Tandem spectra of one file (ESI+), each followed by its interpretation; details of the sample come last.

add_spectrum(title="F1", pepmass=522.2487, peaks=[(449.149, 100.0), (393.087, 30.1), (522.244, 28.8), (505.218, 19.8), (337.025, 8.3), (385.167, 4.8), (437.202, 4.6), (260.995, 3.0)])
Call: Mass differences fit NH3 to 505.218. Formula candidates: C30H36NO7+ 0.17. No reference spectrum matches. Eluted at 0.9 min.

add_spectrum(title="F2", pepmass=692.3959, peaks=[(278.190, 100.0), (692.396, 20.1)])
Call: Formula candidates: C44H54NO6+ 0.09. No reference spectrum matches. Eluted at 0.9 min.

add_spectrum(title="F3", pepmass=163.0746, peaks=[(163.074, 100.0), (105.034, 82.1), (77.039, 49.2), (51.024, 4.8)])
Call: Low-mass fragments fit 77.039 C6H5+, 51.024 C4H3+. Formula candidates: C10H11O2+ 0.58. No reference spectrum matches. Eluted at 0.9 min.

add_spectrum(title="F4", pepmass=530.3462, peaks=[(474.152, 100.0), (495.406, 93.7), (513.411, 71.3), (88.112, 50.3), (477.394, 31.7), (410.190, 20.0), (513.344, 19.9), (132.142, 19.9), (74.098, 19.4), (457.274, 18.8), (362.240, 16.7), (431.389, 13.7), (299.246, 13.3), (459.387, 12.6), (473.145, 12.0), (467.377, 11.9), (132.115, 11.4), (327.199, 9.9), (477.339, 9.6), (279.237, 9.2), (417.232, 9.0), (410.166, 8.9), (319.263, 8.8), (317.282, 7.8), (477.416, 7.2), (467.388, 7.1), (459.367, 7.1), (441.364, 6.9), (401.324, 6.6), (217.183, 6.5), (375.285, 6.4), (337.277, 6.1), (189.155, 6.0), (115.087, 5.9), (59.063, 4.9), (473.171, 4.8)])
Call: Low-mass fragments fit 115.087 C5H11N2O+, 88.112 C5H14N+, 74.098 C4H12N+. No formula scored well. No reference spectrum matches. Eluted at 1.0 min.

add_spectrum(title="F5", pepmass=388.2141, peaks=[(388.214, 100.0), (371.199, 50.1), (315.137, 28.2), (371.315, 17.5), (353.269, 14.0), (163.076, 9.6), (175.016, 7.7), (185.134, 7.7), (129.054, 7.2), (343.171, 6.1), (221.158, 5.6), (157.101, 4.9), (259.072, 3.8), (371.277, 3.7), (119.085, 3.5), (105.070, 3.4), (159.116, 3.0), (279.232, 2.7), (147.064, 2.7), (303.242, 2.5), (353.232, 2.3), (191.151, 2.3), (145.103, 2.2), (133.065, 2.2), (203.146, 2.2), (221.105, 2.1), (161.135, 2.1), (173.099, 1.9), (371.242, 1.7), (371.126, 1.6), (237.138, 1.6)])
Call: Mass differences fit C8H13NO5 to 185.134. Low-mass fragments fit 105.070 C8H9+. No formula scored well. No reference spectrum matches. Eluted at 1.0 min.

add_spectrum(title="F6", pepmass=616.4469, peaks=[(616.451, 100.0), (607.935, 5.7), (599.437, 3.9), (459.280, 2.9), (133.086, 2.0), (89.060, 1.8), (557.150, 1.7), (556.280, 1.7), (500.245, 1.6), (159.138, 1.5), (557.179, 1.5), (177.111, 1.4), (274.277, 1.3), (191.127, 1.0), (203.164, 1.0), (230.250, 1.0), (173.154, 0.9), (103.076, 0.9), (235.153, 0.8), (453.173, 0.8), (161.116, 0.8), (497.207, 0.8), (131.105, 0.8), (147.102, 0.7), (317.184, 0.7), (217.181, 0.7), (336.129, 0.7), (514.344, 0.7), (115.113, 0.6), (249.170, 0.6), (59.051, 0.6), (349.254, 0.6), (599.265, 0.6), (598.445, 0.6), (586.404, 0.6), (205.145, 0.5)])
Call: Low-mass fragments fit 115.113 C7H15O+, 103.076 C5H11O2+, 89.060 C4H9O2+. No formula scored well. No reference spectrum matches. Eluted at 1.1 min.

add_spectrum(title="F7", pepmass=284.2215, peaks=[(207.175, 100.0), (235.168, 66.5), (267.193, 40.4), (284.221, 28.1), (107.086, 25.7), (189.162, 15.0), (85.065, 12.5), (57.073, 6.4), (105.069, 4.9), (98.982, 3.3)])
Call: Mass differences fit NH3 to 267.193. [M+NH4]+ of C16H26O3; best candidate, uncertain: Juvabione, COC(=O)C1=CCC(C(C)CC(=O)CC(C)C)CC1. Likely class: Prenol lipids. Eluted at 1.1 min.
Possible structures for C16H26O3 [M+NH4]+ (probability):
Juvabione, COC(=O)C1=CCC(C(C)CC(=O)CC(C)C)CC1 51%
other 49%

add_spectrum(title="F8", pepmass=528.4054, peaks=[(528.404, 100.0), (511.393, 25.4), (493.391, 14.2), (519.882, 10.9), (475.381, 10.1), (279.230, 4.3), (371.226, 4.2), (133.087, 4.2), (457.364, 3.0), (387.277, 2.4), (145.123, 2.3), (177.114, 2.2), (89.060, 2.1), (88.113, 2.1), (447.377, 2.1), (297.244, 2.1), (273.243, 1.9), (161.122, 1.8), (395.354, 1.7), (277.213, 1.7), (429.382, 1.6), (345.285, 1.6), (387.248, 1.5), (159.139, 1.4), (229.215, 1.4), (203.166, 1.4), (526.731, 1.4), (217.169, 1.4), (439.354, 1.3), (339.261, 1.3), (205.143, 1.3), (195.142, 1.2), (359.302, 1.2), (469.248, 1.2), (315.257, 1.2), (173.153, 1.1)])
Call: Low-mass fragments fit 145.123 C8H17O2+, 89.060 C4H9O2+, 88.113 C5H14N+. No formula scored well. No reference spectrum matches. Eluted at 1.1 min.

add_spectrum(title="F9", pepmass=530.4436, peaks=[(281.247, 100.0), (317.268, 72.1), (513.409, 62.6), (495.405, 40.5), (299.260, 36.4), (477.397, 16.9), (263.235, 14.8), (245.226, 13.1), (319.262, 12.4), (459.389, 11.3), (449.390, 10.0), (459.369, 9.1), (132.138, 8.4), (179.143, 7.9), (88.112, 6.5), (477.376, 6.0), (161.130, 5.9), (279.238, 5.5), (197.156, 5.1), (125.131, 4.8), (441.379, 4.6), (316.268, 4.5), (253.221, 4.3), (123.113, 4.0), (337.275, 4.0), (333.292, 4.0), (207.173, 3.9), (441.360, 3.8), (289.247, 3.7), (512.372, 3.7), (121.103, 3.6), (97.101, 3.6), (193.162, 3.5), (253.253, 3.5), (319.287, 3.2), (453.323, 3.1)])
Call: Mass differences fit H2O + NH3 to 495.405. Likely formula C30H56O6 ([M+NH4]+, ion C30H60NO6+). Eluted at 1.1 min.

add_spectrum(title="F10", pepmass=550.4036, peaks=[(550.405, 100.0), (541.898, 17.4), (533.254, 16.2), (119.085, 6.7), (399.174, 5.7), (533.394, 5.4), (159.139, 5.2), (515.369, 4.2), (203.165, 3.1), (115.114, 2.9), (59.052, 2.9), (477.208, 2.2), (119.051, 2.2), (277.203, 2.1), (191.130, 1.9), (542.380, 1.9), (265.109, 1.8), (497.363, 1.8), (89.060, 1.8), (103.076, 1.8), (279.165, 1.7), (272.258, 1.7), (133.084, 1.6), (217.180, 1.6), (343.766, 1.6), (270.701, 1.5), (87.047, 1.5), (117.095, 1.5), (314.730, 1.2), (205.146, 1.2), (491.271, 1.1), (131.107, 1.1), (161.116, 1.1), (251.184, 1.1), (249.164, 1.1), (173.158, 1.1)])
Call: Low-mass fragments fit 159.139 C9H19O2+, 89.060 C4H9O2+. No formula scored well. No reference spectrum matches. Eluted at 1.2 min.

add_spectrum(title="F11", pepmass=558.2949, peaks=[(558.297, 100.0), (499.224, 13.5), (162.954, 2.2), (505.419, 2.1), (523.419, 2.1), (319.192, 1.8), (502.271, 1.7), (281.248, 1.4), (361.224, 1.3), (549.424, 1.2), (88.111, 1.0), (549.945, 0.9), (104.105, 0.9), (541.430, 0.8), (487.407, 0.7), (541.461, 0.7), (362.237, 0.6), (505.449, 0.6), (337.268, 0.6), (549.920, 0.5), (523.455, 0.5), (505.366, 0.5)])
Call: Tentatively the lipid LPC 18:2 (C26H50NO7P, [M+K]+). This ion alone may not settle the call. Eluted at 1.2 min.

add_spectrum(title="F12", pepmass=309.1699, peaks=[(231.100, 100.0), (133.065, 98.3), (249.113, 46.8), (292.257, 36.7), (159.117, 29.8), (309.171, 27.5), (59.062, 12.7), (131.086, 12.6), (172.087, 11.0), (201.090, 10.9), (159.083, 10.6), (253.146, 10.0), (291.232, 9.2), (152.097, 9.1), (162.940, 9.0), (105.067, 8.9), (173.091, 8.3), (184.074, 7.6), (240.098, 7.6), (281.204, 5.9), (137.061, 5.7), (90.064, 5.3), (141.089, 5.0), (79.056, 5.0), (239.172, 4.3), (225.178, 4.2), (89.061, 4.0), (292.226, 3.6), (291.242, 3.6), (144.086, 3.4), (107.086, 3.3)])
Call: Likely formula C17H24O5 ([M+H]+, ion C17H25O5+). Eluted at 1.3 min.

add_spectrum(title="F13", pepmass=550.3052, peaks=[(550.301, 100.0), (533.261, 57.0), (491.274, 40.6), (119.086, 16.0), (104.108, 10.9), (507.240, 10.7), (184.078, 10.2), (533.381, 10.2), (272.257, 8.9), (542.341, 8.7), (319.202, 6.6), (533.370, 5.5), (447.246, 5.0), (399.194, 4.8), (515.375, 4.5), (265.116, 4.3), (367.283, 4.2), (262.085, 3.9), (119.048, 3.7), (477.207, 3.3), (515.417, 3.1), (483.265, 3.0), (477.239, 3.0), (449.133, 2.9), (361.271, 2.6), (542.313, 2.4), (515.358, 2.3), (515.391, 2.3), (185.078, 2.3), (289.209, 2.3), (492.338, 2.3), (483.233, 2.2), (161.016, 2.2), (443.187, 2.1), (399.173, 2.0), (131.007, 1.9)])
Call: Low-mass fragments fit 119.086 C9H11+, 104.108 C5H14NO+. No formula scored well. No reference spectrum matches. Eluted at 1.4 min.

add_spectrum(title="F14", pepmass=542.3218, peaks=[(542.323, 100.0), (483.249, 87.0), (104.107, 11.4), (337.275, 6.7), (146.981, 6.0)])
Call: Mass differences fit C3H9N to 483.249. Likely formula C26H50NO7P ([M+Na]+, ion C26H50NNaO7P+). Likely class: Glycerophospholipids. Eluted at 1.4 min.

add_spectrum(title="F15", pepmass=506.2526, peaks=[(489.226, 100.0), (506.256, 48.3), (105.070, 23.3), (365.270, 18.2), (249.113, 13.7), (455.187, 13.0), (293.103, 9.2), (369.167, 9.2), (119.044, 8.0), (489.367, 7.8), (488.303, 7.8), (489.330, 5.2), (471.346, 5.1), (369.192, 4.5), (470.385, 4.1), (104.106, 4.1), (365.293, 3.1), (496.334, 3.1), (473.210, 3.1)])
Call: Mass differences fit NH3 to 489.226. Best ion formula, uncertain: C30H36NO6+. Eluted at 1.6 min.

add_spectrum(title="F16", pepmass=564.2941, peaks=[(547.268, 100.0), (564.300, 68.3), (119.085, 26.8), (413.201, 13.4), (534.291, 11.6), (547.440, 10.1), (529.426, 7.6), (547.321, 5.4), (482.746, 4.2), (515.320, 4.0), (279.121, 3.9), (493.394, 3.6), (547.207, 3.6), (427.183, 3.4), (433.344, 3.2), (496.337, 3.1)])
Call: Mass differences fit NH3 to 547.268. Formula candidates: C28H42N3O9+ 0.39; C29H46N3O4S2+ 0.11. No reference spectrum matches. Eluted at 1.6 min.

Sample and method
Organism or sample type: Homo sapiens
Material: serum
Clinical group: fatty liver disease (NAFLD)
Time: baseline
Treatment: subcutaneous leptin
Method: positive mode QTOF
Data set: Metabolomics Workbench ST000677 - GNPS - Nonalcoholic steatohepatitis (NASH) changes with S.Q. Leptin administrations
Keywords: Metabolomics Workbench, ST000677, MS analysis
